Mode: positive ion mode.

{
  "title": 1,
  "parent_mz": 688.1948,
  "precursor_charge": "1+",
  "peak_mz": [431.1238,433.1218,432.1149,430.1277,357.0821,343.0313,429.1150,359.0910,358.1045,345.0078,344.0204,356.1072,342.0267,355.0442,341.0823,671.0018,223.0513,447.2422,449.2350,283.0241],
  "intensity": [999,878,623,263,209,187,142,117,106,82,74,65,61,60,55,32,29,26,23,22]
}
Candidate ion formulas, none certain: C34H35NNaO13+ 0.17. Retention time: 3684 s.

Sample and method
Source: Homo sapiens
MS platform: LTQ Orbitrap Velos
Treatment: icMERS-CoV infection
Time: 18 hours
Method: lipidomics, positive mode
Material: Calu-3 2B4 cells
Project: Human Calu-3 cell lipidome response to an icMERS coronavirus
